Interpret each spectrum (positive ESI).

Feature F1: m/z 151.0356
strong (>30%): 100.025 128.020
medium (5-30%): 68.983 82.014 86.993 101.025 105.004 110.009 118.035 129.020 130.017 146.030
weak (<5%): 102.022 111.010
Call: Likely magnesium adduct ion: MgC5H7N2O2+. Observed at 0.2 min.

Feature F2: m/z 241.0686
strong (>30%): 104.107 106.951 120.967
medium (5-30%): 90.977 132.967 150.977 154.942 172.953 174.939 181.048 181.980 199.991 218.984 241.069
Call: Ion formula C9H14NaO6+; adduct and structure open. Much of the strong signal is not assigned to this ion. Observed at 0.2 min.

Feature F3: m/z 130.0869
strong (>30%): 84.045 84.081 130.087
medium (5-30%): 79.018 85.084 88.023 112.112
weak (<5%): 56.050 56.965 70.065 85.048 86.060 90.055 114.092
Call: [M+H]+ of C6H11NO2; best candidate, uncertain: Pipecolic acid, O=C(O)C1CCCCN1. Likely class: Carboxylic acids and derivatives. Observed at 0.2 min.
Structure candidates for C6H11NO2 [M+H]+, most likely first: Pipecolic acid, O=C(O)C1CCCCN1, p=68%; other, p=32%
Peak formulas, by exact mass: m/z 70.065 C4H8N+ (C2H4O2 lost); m/z 84.045 C4H6NO+ (C2H6O lost); m/z 84.081 C5H10N+ (CH2O2 lost); m/z 130.087 C6H12NO2+ (precursor)

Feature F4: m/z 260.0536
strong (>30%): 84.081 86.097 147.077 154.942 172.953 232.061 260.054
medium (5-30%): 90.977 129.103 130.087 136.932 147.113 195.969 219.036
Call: Unknown. Observed at 0.3 min.

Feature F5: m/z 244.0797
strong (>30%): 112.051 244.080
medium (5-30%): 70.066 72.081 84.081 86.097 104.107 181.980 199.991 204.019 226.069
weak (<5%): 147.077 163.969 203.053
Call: Ion C8H15NNaO6+, likely [M+Na]+ of C8H15NO6; structure open. Observed at 0.3 min.

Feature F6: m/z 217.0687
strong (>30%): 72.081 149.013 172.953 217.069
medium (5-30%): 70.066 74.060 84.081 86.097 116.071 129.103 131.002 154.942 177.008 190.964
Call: Low-mass fragments fit 74.060 C3H8NO+, 70.066 C4H8N+. Possible markers: 70.066 (proline immonium). Observed at 0.3 min.

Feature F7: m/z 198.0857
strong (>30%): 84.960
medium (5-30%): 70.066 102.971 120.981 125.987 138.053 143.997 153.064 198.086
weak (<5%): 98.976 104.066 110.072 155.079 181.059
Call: Ion formula probably C6H13N3NaO3+. Much of the strong signal is not assigned to this ion. Observed at 0.3 min.

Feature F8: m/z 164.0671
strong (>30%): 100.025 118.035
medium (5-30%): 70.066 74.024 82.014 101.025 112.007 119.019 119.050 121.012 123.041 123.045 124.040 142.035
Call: Likely magnesium adduct ion: MgC6H10N3O+. A better scan would help confirm this. Observed at 0.3 min.

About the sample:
Species: Mus musculus
MS platform: Q Exactive
Study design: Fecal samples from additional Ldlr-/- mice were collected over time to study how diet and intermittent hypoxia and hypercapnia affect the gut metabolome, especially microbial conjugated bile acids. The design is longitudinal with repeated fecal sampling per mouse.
Sample metadata: material: feces
Title: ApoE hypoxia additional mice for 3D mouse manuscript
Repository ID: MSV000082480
